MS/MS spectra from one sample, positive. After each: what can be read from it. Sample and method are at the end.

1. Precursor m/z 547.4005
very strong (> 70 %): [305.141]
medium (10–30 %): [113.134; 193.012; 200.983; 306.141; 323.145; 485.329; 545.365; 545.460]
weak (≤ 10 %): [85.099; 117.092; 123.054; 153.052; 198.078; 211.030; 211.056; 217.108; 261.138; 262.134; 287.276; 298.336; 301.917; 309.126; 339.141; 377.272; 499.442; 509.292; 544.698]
C33H55O6+; most likely C33H54O6 as [M+H]+. No structure assigned. Observed at 577 s.

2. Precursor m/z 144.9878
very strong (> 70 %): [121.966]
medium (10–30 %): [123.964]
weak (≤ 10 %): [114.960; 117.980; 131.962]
Reads as inorganic or metal-containing ion. (p = 0.80). Observed at 591 s.

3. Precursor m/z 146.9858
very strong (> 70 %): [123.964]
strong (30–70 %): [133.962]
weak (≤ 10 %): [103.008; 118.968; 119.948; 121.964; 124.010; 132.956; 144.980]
Reads as inorganic or metal-containing ion. (p = 0.80). Observed at 596 s.

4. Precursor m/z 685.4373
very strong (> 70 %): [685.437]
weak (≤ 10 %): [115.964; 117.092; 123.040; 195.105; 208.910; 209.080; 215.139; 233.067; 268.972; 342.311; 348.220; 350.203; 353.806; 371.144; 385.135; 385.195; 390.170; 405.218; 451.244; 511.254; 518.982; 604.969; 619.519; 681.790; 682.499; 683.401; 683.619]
Best ion formula, uncertain: C42H63NaO4P+. This ion alone may not settle the call. Observed at 601 s.

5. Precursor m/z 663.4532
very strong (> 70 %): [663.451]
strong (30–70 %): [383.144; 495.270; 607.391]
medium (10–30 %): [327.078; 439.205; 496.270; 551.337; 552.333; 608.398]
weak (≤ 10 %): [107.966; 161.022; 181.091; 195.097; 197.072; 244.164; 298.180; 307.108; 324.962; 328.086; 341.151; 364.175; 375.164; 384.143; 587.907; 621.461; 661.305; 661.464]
C42H64O4P+; most likely C42H63O4P as [M+H]+. No structure assigned. Observed at 601 s.

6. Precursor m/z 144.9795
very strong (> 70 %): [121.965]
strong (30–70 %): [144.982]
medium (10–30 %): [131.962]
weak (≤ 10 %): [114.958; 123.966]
Reads as inorganic or metal-containing ion. (p = 0.80). Observed at 606 s.

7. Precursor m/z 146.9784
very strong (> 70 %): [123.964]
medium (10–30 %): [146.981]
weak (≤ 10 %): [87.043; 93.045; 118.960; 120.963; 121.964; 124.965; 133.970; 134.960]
Reads as inorganic or metal-containing ion. (p = 0.80). Observed at 607 s.

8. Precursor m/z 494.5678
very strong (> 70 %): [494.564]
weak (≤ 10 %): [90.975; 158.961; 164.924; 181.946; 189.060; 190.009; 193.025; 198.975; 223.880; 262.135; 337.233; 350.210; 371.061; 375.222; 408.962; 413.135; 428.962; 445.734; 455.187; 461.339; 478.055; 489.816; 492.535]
Best ion formula, uncertain: C34H72N+. A better scan would help confirm this. Observed at 608 s.

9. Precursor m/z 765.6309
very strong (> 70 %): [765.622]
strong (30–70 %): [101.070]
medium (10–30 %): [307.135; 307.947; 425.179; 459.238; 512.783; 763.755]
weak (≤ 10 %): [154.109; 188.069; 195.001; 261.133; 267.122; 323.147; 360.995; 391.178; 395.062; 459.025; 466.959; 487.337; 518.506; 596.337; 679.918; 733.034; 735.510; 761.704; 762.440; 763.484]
No confident match or formula. Observed at 612 s.

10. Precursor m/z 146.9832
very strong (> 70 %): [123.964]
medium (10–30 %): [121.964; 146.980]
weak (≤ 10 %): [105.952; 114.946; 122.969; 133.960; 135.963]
Reads as inorganic or metal-containing ion. (p = 0.80). Observed at 617 s.

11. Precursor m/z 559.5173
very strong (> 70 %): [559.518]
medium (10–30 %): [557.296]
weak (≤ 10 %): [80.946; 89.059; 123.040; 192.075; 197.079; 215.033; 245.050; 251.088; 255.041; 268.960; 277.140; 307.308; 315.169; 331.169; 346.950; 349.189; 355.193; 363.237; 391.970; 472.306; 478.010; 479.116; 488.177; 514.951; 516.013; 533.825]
Best ion formula, uncertain: C34H68N2NaO2+. This ion alone may not settle the call. Observed at 618 s.

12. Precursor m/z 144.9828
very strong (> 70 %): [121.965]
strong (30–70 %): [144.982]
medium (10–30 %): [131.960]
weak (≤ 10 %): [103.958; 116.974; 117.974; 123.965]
Reads as inorganic or metal-containing ion. (p = 0.80). Observed at 618 s.

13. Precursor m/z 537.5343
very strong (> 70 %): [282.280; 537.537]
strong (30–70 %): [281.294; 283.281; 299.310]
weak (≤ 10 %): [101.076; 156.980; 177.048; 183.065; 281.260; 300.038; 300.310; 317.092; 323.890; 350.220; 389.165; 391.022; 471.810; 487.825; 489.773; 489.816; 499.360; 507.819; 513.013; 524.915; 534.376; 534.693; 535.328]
Best ion formula, uncertain: C34H69N2O2+. A better scan would help confirm this. Observed at 621 s.

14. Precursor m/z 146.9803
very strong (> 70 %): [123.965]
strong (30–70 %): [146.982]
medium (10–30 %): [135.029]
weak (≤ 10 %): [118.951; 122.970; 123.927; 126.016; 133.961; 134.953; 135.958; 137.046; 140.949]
Reads as inorganic or metal-containing ion. (p = 0.80). Observed at 624 s.

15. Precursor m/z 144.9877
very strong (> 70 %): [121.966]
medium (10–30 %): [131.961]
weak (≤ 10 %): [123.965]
Reads as inorganic or metal-containing ion. (p = 0.80). Observed at 627 s.

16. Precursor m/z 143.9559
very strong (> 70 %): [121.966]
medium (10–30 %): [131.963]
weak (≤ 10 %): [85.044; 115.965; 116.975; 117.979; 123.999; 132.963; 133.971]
Reads as inorganic or metal-containing ion. A better scan would help confirm this. (p = 0.61). Observed at 628 s.

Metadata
Sample: blank injection
